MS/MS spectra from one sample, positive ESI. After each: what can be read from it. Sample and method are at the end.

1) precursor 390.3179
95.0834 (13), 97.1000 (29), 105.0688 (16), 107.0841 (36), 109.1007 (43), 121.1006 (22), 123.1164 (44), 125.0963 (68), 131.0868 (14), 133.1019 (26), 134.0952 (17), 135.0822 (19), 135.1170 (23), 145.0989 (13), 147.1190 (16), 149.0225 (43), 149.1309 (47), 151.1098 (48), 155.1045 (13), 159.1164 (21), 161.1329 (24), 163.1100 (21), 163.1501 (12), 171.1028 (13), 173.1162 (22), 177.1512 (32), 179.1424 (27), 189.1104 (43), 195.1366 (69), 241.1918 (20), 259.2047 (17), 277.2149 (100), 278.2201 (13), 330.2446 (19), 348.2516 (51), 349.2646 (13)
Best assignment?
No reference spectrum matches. Ranked ion formulas (unconfirmed): C21H44NO5+ (94% of fragment height). Fragments with one fitting formula: 97.1000 C7H13+. Retention 327 s.

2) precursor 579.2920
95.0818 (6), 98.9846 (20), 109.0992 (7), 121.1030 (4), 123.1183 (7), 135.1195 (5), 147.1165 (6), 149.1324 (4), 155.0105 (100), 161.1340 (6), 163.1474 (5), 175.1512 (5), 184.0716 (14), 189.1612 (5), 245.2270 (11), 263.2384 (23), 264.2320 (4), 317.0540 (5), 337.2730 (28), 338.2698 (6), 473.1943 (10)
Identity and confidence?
Ion formula probably C27H48O11P+. Retention 348 s.
Assigned peaks: 337.2730 C21H37O3+; 263.2384 C18H31O+; 245.2270 C18H29+; 189.1612 C14H21+; 163.1474 C12H19+; 149.1324 C11H17+; 147.1165 C11H15+; 123.1183 C9H15+; 109.0992 C8H13+; 98.9846 H4O4P+

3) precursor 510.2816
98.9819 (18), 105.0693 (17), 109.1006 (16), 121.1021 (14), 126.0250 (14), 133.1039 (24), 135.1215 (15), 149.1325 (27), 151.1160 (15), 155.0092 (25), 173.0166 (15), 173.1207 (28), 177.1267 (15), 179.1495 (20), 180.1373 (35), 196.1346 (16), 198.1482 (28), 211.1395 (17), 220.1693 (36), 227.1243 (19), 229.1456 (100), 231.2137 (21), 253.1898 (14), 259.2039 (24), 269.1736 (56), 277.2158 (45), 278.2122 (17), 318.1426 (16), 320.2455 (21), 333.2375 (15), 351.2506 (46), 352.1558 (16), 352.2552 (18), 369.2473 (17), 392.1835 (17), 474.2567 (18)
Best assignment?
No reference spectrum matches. Formula: undetermined. Losses from the precursor: 2 H2O to 474.2567. Fragments with one fitting formula: 121.1021 C9H13+. Retention 268 s.

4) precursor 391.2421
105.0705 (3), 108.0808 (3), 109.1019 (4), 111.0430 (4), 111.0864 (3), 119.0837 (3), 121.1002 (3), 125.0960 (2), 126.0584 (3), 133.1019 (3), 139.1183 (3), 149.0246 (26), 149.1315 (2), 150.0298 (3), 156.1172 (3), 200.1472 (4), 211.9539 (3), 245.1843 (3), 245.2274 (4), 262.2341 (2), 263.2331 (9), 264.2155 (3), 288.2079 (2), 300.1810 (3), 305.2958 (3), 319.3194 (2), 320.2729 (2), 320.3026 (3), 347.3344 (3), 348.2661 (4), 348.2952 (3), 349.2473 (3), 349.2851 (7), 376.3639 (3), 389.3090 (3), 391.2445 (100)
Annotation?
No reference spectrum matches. Formula: undetermined. Losses from the precursor: C3H9NO2 to 300.1810. Fragments with one fitting formula: 109.1019 C8H13+. Retention 352 s.

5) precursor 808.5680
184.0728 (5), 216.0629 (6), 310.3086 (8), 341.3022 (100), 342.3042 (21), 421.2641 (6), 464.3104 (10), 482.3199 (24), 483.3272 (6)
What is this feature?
Tentatively the lipid PS 36:0;O (C42H82NO11P, [M+H]+). Retention 381 s.
Assigned peaks: 483.3272 C27H47O7+; 482.3199 C23H49NO7P+; 464.3104 C23H47NO6P+; 341.3022 C21H41O3+; 310.3086 C20H40NO+; 184.0728 C5H15NO4P+

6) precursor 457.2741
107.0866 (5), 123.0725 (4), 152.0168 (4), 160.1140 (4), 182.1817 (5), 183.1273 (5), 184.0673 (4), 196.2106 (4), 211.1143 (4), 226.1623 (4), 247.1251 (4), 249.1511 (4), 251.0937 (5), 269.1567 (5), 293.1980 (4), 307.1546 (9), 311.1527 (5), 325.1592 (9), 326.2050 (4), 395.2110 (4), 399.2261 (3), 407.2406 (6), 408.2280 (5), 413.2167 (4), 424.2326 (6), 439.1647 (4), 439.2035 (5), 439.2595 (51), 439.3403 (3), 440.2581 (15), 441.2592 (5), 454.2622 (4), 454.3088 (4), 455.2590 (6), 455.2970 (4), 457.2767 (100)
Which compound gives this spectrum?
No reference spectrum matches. Formula: undetermined. Losses from the precursor: H2O to 439.2595. Fragments with one fitting formula: 107.0866 C8H11+. Retention 272 s.

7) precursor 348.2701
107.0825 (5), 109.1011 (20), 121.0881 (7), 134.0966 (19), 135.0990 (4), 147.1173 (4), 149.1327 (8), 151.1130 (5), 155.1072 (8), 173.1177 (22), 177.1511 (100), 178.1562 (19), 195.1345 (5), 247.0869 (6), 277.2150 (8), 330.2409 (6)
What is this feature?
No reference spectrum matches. Formula: undetermined. Fragments with one fitting formula: 149.1327 C11H17+, 134.0966 C9H12N+. Retention 266 s.

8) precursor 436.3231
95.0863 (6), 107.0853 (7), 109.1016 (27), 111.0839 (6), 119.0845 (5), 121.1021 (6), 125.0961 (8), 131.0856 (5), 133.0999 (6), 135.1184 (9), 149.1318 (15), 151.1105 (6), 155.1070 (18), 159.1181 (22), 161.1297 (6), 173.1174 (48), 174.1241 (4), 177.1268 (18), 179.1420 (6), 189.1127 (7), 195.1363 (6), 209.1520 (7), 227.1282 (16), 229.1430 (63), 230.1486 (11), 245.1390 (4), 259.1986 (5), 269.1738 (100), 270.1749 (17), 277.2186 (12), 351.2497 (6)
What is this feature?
Likely formula C22H42O7 ([M+NH4]+, ion C22H46NO7+). Retention 280 s.
Assigned peaks: 351.2497 C21H35O4+ (CH11NO3 lost); 229.1430 C12H21O4+; 227.1282 C12H19O4+; 209.1520 C13H21O2+; 195.1363 C12H19O2+; 189.1127 C9H17O4+; 179.1420 C12H19O+; 177.1268 C12H17O+; 173.1174 C9H17O3+; 159.1181 C12H15+; 155.1070 C9H15O2+; 151.1105 C10H15O+; 149.1318 C11H17+; 135.1184 C10H15+; 133.0999 C10H13+; 131.0856 C10H11+; 125.0961 C8H13O+; 121.1021 C9H13+; 119.0845 C9H11+; 109.1016 C8H13+; 107.0853 C8H11+; 95.0863 C7H11+

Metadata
Source given for the study: animalia
Instrument: maXis
Preparation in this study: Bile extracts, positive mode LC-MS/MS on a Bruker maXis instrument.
Material: bile
Method: positive mode LC-MS/MS, maXis
Project: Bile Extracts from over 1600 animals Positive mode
Tags: Bile Acids, Animals, Bile Salts
MassIVE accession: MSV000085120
